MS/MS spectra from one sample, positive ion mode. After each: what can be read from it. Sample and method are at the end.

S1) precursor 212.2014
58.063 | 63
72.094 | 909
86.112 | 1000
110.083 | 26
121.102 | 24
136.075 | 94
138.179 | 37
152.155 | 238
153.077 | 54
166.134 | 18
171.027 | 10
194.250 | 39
The ion is C13H26NO+. It comes off at 1762 s.

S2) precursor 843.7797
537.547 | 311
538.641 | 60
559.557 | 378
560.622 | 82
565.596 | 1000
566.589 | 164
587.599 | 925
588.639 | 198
Ion formula probably C53H104NaO5+. This ion alone may not settle the call. It comes off at 1769 s.

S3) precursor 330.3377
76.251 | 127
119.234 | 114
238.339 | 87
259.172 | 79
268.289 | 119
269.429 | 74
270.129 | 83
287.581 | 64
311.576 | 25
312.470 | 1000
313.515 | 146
The ion is C20H44NO2+. Some main peaks are unassigned, so the spectrum may be mixed. It comes off at 1765 s.

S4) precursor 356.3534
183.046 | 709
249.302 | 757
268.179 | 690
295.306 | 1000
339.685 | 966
The ion is C22H46NO2+. Some main peaks are unassigned, so the spectrum may be mixed. It comes off at 1765 s.

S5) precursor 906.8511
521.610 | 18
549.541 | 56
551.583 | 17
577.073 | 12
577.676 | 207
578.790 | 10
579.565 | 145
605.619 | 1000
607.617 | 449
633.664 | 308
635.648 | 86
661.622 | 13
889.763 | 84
Ion formula probably C57H112NO6+. A better scan would help confirm this. It comes off at 1754 s.

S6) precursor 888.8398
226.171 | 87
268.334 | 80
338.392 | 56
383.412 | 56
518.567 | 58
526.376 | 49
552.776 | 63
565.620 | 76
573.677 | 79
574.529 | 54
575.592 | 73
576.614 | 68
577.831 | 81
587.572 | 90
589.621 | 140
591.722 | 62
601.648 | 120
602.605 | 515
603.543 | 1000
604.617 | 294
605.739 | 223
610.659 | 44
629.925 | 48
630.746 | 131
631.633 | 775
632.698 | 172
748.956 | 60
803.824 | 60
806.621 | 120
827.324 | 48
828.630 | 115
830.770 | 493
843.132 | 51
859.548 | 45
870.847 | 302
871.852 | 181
Ion formula probably C57H110NO5+. It comes off at 1759 s.

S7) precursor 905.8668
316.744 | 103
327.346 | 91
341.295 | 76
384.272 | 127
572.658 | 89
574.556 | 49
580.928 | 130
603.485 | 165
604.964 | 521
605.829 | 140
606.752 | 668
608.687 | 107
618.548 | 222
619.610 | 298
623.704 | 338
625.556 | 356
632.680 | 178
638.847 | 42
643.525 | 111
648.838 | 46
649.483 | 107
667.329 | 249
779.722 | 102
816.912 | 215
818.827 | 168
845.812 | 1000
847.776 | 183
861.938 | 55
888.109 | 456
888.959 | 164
Ion formula probably C57H113N2O5+. This ion alone may not settle the call. It comes off at 1767 s.

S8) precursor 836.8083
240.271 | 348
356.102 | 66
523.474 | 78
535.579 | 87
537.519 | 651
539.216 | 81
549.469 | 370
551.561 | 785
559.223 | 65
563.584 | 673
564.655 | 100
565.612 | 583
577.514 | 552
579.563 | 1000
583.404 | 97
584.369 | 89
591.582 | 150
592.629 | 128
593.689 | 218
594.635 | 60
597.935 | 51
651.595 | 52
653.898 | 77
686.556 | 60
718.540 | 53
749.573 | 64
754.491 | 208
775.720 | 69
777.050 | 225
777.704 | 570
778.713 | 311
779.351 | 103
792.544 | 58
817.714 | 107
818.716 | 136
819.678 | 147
Ion formula probably C53H106NO5+. It comes off at 1761 s.

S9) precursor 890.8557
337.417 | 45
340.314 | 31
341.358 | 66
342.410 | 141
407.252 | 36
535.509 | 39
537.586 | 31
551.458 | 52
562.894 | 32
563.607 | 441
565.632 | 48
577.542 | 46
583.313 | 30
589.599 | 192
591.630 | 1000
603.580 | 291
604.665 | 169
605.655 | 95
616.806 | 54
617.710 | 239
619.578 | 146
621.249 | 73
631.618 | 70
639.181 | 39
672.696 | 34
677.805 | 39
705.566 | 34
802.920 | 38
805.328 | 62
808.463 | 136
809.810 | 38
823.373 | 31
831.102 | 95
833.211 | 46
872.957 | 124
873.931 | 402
Ion formula probably C57H112NO5+. It comes off at 1764 s.

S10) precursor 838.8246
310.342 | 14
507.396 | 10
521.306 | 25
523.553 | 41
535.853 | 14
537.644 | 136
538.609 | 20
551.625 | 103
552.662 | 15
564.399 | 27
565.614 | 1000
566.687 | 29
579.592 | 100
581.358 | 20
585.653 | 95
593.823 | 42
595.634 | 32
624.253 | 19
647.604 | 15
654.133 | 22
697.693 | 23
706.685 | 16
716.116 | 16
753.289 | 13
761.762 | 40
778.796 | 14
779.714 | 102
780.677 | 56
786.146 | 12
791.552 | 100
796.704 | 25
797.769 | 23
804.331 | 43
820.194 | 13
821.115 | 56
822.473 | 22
Ion formula probably C53H108NO5+. A better scan would help confirm this. It comes off at 1769 s.

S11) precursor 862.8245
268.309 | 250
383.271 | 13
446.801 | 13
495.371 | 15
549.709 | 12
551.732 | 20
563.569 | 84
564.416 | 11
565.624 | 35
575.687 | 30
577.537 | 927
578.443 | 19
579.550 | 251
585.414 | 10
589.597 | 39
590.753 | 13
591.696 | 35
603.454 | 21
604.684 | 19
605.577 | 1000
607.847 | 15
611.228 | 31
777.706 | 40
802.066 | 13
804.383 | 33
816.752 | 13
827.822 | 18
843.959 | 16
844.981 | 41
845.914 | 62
Ion formula probably C55H108NO5+. It comes off at 1757 s.

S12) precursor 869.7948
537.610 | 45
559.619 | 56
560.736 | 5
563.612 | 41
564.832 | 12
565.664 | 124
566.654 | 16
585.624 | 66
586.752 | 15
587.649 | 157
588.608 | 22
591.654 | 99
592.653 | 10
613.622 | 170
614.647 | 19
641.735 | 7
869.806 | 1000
Ion formula probably C55H106NaO5+. This ion alone may not settle the call. It comes off at 1764 s.

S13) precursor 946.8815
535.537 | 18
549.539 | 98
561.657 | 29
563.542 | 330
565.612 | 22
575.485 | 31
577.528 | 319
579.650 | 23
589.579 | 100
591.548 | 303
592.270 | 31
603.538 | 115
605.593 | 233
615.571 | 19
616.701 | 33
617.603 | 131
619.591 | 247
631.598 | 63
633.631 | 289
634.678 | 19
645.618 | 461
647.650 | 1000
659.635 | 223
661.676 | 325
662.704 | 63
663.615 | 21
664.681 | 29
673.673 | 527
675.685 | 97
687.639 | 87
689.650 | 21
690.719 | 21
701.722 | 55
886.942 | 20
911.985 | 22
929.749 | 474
Ion formula probably C60H116NO6+. It comes off at 1759 s.

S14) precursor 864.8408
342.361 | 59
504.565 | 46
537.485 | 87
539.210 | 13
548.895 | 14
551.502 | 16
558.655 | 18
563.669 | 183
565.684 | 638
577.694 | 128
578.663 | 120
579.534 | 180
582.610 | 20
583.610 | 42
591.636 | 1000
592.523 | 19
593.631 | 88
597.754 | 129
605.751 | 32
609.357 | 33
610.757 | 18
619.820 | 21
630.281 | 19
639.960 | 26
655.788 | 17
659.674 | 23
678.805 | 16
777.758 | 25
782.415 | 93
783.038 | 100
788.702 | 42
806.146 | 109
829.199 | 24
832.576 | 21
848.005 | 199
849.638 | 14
Ion formula probably C55H110NO5+. It comes off at 1765 s.

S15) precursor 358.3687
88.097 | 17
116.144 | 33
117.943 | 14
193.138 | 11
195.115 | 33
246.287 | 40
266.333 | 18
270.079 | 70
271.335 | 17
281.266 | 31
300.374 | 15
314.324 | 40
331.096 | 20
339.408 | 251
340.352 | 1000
Ion formula probably C22H48NO2+. It comes off at 1763 s.

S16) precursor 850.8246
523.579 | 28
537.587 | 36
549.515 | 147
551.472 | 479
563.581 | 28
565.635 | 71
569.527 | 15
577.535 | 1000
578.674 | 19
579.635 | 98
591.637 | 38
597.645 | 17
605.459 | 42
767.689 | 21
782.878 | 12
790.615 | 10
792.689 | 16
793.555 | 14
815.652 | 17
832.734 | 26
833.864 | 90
Ion formula probably C54H108NO5+. A better scan would help confirm this. Some main peaks are unassigned, so the spectrum may be mixed. It comes off at 1755 s.

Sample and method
Sample origin: Homo sapiens
Instrument: LTQ Orbitrap Velos
Study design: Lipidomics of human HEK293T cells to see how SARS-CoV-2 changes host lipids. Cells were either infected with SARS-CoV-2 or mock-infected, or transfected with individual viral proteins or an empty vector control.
Sample: time: 48 h; treatment: viral protein orf9c plasmid; material: cells; strain: HEK293T
Title: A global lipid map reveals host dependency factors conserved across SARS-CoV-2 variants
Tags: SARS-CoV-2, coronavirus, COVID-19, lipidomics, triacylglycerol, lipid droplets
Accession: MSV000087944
